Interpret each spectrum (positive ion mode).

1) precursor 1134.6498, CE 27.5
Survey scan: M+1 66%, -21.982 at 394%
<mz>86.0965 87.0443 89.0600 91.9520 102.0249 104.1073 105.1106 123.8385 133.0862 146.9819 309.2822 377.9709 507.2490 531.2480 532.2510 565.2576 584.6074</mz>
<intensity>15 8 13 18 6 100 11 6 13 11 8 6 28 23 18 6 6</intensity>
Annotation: By mass alone: 104.1073 C5H14NO+, 89.0600 C4H9O2+, 87.0443 C4H7O2+, 86.0965 C5H12N+. Retention 2.6 min.

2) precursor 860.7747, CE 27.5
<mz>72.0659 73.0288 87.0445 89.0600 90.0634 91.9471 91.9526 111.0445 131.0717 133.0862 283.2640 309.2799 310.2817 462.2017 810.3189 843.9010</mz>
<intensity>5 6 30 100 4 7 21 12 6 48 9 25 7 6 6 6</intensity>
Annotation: By mass alone: 89.0600 C4H9O2+, 87.0445 C4H7O2+, 73.0288 C3H5O2+. Retention 2.7 min.

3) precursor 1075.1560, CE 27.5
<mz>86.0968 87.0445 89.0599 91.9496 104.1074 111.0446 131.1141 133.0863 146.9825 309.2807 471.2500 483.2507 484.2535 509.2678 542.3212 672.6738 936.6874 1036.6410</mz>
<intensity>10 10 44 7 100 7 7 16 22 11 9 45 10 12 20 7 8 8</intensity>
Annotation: By mass alone: 104.1074 C5H14NO+, 89.0599 C4H9O2+, 87.0445 C4H7O2+, 86.0968 C5H12N+. Retention 2.8 min.

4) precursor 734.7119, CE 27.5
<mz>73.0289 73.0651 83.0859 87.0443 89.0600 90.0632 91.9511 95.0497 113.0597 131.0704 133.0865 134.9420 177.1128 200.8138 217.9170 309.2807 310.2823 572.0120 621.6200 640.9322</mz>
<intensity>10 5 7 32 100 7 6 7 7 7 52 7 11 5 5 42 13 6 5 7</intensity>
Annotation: By mass alone: 89.0600 C4H9O2+, 87.0443 C4H7O2+, 83.0859 C6H11+, 73.0289 C3H5O2+. Retention 3.2 min.

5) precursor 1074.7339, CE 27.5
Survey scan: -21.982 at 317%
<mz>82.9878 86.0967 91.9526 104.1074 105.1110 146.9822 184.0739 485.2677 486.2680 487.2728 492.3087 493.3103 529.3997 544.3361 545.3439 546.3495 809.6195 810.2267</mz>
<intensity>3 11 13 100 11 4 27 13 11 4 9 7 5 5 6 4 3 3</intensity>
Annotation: By mass alone: 104.1074 C5H14NO+, 86.0967 C5H12N+. Retention 3.3 min.

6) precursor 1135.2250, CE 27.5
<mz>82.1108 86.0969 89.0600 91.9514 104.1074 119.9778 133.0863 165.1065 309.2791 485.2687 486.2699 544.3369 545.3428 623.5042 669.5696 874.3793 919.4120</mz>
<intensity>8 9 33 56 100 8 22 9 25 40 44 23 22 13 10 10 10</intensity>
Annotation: By mass alone: 104.1074 C5H14NO+, 89.0600 C4H9O2+, 86.0969 C5H12N+. Retention 3.4 min.

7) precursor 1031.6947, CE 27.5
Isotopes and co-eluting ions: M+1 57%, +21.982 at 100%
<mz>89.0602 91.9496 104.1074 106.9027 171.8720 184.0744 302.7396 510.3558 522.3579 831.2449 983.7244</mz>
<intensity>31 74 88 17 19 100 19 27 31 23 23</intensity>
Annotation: By mass alone: 104.1074 C5H14NO+, 89.0602 C4H9O2+. Retention 3.5 min.

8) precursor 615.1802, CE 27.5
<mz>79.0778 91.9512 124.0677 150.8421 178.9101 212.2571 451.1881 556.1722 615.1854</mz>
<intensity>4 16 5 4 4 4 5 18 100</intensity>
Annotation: Ranked ion formulas (unconfirmed): C28H36N2NaO8S2+ (score 0.13, explains 60%). Retention 3.7 min.

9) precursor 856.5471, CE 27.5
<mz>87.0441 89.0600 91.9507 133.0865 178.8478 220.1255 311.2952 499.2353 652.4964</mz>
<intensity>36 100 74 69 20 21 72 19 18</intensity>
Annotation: By mass alone: 89.0600 C4H9O2+, 87.0441 C4H7O2+. Retention 3.9 min.

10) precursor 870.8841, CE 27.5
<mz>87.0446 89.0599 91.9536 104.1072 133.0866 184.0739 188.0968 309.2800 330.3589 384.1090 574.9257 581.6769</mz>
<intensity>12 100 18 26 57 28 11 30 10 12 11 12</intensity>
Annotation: By mass alone: 104.1072 C5H14NO+, 89.0599 C4H9O2+, 87.0446 C4H7O2+. Retention 4.0 min.

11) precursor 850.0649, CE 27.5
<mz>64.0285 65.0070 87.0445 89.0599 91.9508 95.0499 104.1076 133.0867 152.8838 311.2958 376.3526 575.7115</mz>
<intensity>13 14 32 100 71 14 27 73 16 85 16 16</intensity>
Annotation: By mass alone: 104.1076 C5H14NO+, 89.0599 C4H9O2+, 87.0445 C4H7O2+. Retention 4.2 min.

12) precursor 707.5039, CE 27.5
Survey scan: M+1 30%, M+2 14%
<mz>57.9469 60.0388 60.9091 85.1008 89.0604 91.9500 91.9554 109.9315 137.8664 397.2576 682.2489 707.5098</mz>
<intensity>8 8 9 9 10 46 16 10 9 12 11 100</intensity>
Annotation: By mass alone: 89.0604 C4H9O2+, 85.1008 C6H13+. Retention 4.4 min.

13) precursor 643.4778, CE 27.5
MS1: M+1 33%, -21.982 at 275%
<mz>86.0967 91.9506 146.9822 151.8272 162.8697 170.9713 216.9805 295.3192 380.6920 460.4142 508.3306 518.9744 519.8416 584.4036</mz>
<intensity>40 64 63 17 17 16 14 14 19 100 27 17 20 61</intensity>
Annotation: Probably SM 28:0;O2, C33H69N2O6P, as [M+Na]+. Retention 5.3 min.
Assigned peaks: 584.4036 C30H60NNaO6P+; 146.9822 C2H5NaO4P+; 86.0967 C5H12N+

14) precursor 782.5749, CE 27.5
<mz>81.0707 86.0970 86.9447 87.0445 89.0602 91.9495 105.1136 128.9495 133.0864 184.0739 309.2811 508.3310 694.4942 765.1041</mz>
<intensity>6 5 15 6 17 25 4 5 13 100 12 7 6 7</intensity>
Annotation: Tentatively the lipid PC 36:4 (C44H80NO8P, [M+H]+). A better scan would help confirm this. The spectrum may be mixed. Retention 5.7 min.
Assigned peaks: 694.4942 C43H69NO4P+; 309.2811 C20H37O2+; 184.0739 C5H15NO4P+; 87.0445 C4H7O2+; 86.0970 C5H12N+; 81.0707 C6H9+

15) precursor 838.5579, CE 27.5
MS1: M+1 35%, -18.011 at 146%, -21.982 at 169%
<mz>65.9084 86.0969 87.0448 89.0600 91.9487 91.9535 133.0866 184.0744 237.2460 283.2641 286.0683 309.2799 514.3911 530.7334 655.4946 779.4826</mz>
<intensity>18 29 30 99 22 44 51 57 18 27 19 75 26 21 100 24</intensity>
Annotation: Neutral losses: C3H9N to 779.4826. By mass alone: 89.0600 C4H9O2+, 87.0448 C4H7O2+, 86.0969 C5H12N+. Retention 5.8 min.

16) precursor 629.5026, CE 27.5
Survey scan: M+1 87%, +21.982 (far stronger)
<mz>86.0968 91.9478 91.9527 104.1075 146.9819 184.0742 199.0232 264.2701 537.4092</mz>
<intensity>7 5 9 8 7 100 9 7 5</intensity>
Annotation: By mass alone: 104.1075 C5H14NO+, 86.0968 C5H12N+. Retention 5.8 min.

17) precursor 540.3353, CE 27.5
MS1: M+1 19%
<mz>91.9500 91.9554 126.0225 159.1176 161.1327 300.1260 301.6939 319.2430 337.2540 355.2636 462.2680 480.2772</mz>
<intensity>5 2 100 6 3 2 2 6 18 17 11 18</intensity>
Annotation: Likely formula C29H49NO6S ([M+H]+, ion C29H50NO6S+). Class: Steroids and steroid derivatives. Retention 5.8 min.
Assigned peaks: 480.2772 C26H42NO5S+; 462.2680 C26H40NO4S+; 355.2636 C24H35O2+; 337.2540 C21H37OS+; 159.1176 C12H15+; 126.0225 C2H8NO3S+
Possible structures for C29H49NO6S [M+H]+ (probability): CC(C)OC1CCC2(C)C(CC(=O)C3C2CCC2(C)C(C(C)CCC(=O)NCCS(=O)(=O)O)CCC32)C1 (in silico): 0.14; not listed: 0.86

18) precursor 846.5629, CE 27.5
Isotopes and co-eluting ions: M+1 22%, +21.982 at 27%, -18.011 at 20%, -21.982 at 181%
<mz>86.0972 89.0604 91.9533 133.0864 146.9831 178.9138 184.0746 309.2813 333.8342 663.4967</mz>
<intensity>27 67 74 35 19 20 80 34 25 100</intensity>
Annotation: Probably PC 38:5;O, C46H82NO9P, as [M+Na]+. This ion alone may not settle the call. Retention 5.9 min.
Assigned peaks: 309.2813 C20H37O2+; 146.9831 C2H5NaO4P+; 86.0972 C5H12N+

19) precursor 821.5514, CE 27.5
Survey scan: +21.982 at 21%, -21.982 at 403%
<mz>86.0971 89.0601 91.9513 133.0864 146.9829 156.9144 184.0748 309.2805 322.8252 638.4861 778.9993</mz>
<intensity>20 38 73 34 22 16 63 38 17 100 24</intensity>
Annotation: By mass alone: 89.0601 C4H9O2+, 86.0971 C5H12N+. Retention 5.9 min.

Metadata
Species: Mus musculus
Mass spectrometer: Thermo Q Exactive Orbitrap
Material: blood plasma
Medium: linoleic acid-enriched diet
Treatment: vehicle
Sample: diet: LA
Dataset: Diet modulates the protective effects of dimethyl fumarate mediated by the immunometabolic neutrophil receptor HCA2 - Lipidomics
